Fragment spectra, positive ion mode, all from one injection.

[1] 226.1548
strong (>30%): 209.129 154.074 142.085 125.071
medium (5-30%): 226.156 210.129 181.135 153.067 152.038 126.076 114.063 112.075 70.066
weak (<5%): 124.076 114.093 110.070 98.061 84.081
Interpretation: Best ion formula, uncertain: C11H20N3O2+. A better scan would help confirm this. Elutes at 21 s.
Annotated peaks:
  226.156 precursor
  209.129 C11H17N2O2+ loss of NH3
  154.074 C7H10N2O2+•
  125.071 C6H9N2O+ loss of C5H11NO
  124.076 C7H10NO+ loss of C4H10N2O
  112.075 C6H10NO+ loss of C5H10N2O
  98.061 C5H8NO+ loss of C6H12N2O
  84.081 C5H10N+ loss of C6H10N2O2

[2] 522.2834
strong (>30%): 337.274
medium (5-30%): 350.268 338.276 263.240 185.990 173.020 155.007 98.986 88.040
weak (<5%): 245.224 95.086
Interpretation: Probably LPS 18:2, C24H44NO9P, as [M+H]+. A better scan would help confirm this. Elutes at 400 s.
Annotated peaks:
  350.268 C21H36NO3+ loss of C3H9O6P
  337.274 C21H37O3+ loss of C3H8NO6P
  95.086 C7H11+
  88.040 C3H6NO2+

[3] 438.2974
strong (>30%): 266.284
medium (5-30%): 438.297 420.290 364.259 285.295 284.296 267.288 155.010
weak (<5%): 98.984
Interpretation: Tentatively the lipid LPE O-16:1 (C21H44NO6P, [M+H]+). A better scan would help confirm this. Elutes at 428 s.
Annotated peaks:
  438.297 precursor
  284.296 C18H38NO+ loss of C3H7O5P
  266.284 C18H36N+ loss of C3H9O6P
  155.010 C3H8O5P+

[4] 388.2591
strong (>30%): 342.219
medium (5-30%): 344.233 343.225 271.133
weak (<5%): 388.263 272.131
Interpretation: Formula candidates: C22H34N3O3+, score 0.10. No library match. Elutes at 364 s.

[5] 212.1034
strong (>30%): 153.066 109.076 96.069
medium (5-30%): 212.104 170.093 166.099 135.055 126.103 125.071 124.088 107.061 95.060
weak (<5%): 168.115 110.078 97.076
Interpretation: [M+H]+ of C9H13N3O3, probably N-Acetyl-3-methylhistidine, CC(=O)NC(Cc1cncn1C)C(=O)O. Elutes at 14 s.
Structure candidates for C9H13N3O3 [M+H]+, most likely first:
  0.78 N-Acetyl-3-methylhistidine, CC(=O)NC(Cc1cncn1C)C(=O)O
  0.03 N-Acetyl-1-methyl-histidine, CC(=O)NC(Cc1cn(C)cn1)C(=O)O
  0.19 none of these
Annotated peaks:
  212.104 precursor
  170.093 C7H12N3O2+ loss of C2H2O
  153.066 C7H9N2O2+ (piece *C(Cc1cncn1C)C(=O)O)
  135.055 C7H7N2O+ loss of C2H7NO2
  126.103 C6H12N3+ loss of C3H2O3
  125.071 C6H9N2O+ loss of C3H5NO2
  109.076 C6H9N2+ loss of C3H5NO3
  97.076 C5H9N2+ (piece *Cc1cncn1C)
  95.060 C5H7N2+ (piece *Cc1cncn1C)

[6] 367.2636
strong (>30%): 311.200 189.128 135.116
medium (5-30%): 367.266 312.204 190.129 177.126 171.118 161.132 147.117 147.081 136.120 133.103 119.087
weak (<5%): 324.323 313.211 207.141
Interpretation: Losses from the precursor: C4H8 to 311.200. Low-mass fragments fit 161.132 C12H17+. No formula scored well. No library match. Elutes at 462 s.

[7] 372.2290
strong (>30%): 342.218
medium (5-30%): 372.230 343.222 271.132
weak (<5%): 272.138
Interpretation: Losses from the precursor: CH2O to 342.218. Formula candidates: C21H30N3O3+, score 0.58. Top candidate: [M+H]+ of C21H29N3O3. Under C21H30N3O3+: main product ions: 342.218 C20H28N3O2+, 271.132 C17H19O3+. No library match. Elutes at 346 s.

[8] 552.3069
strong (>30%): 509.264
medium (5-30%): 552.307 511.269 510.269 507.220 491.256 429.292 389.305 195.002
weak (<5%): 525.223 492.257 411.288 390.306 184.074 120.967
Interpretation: Tentatively the lipid LPE 22:4 (C27H48NO7P, [M+Na]+). Elutes at 435 s.
Annotated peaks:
  552.307 precursor
  509.264 C25H43NaO7P+ loss of C2H5N
  389.305 C25H41O3+ loss of C2H7NNaO4P
  195.002 C3H9NaO6P+

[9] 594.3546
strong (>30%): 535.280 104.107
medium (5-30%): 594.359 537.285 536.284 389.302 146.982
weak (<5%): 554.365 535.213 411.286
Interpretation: Tentatively the lipid LPC 22:4 (C30H54NO7P, [M+Na]+). Elutes at 438 s.
Annotated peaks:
  594.359 precursor
  535.280 C27H45NaO7P+ loss of C3H9N
  389.302 C23H42NaO3+
  146.982 C2H5NaO4P+
  104.107 C5H14NO+

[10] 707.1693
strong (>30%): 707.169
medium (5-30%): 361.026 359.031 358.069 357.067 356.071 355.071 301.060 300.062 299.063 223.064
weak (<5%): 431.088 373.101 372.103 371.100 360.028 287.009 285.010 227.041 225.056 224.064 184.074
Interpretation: No formula scored well. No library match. Elutes at 601 s.

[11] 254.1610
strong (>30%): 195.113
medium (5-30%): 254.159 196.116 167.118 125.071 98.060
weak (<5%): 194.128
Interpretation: Tentatively Verpacamide A, NC(N)=NCCCC1NC(=O)C2CCCN2C1=O or a related isomer (C11H19N5O2, [M+H]+). Likely class: Carboxylic acids and derivatives. Elutes at 25 s.
Structure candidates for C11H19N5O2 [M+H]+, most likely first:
  0.68 Verpacamide A, NC(N)=NCCCC1NC(=O)C2CCCN2C1=O
  0.32 none of these
Annotated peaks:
  254.159 precursor
  195.113 C10H15N2O2+ loss of CH5N3
  167.118 C9H15N2O+ loss of C2H5N3O
  125.071 C6H9N2O+ loss of C5H11N3O
  98.060 C5H8NO+ loss of C6H12N4O

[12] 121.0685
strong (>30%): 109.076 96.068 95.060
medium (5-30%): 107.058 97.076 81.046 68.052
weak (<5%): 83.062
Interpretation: No formula scored well. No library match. Elutes at 15 s.

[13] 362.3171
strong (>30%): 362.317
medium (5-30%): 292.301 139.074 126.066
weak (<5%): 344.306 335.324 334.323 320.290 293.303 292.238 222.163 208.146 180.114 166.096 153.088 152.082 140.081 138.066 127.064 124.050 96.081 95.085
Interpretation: Losses from the precursor: CO to 334.323. Formula candidates: C22H40N3O+, score 0.92. Top candidate: [M+H]+ of C22H39N3O. Under C22H40N3O+: fragment formulas: 344.306 C22H38N3+, 292.301 C20H38N+, 292.238 C17H30N3O+, 180.114 C9H14N3O+, 152.082 C7H10N3O+, 140.081 C6H10N3O+, 138.066 C6H8N3O+, 126.066 C5H8N3O+, 124.050 C5H6N3O+, 96.081 C6H10N+. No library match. Elutes at 472 s.

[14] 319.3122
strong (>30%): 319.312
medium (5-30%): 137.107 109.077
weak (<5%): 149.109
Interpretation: Best ion formula, uncertain: C21H39N2+. A better scan would help confirm this. Elutes at 626 s.

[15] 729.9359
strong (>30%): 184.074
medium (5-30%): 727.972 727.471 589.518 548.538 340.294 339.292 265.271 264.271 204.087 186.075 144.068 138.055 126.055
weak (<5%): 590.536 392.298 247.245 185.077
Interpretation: Low-mass fragments fit 138.055 C7H8NO2+, 126.055 C6H8NO2+. No formula scored well. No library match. Elutes at 608 s.

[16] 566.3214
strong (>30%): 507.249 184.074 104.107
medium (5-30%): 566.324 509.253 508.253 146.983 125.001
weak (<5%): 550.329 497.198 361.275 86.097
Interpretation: Tentatively the lipid LPC 20:4 (C28H50NO7P, [M+Na]+). Elutes at 410 s.
Annotated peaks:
  507.249 C25H41NaO7P+ loss of C3H9N
  146.983 C2H5NaO4P+
  104.107 C5H14NO+
  86.097 C5H12N+

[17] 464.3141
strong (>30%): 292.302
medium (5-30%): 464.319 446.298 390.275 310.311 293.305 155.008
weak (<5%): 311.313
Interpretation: Composition C23H47NO6P+; not identified further. A better scan would help confirm this. Elutes at 439 s.

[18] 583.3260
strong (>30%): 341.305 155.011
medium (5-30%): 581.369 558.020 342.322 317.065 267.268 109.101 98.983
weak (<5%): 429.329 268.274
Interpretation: Probably LPI 18:0, C27H53O12P, as [M+H-H2O]+. Elutes at 442 s.
Annotated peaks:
  341.305 C21H41O3+
  267.268 C18H35O+
  155.011 C3H8O5P+
  109.101 C8H13+
  98.983 H4O4P+

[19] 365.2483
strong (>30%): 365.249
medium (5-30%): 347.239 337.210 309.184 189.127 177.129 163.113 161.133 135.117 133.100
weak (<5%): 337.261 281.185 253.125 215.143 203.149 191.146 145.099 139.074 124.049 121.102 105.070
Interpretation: Losses from the precursor: C4H8 to 309.184. Low-mass fragments fit 161.133 C12H17+, 135.117 C10H15+, 105.070 C8H9+. No formula scored well. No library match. Elutes at 513 s.

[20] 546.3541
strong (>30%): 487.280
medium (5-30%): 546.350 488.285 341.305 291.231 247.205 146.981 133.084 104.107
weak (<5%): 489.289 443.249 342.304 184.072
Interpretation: Tentatively the lipid LPC 18:0 (C26H54NO7P, [M+Na]+). Elutes at 460 s.
Annotated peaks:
  546.350 precursor
  487.280 C23H45NaO7P+ loss of C3H9N
  341.305 C21H41O3+
  291.231 C19H31O2+
  247.205 C17H27O+
  104.107 C5H14NO+

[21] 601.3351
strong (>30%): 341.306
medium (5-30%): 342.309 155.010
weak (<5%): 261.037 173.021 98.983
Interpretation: Probably LPI 18:0, C27H53O12P, as [M+H]+. Elutes at 442 s.
Annotated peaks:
  341.306 C21H41O3+
  155.010 C3H8O5P+

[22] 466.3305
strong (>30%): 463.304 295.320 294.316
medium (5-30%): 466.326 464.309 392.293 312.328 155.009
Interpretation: Likely formula C23H48NO6P ([M+H]+, ion C23H49NO6P+). Elutes at 467 s.

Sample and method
Source given for the study: food metagenome
Instrument: maXis
Preparation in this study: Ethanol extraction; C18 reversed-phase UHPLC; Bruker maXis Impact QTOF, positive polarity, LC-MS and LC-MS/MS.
Setting: New York food
Material: food
Extract: ethanol
Method: C18 RP-UHPLC, maXis Impact, positive mode
Food: turkey
Data set: UrbanizationGradient Foods
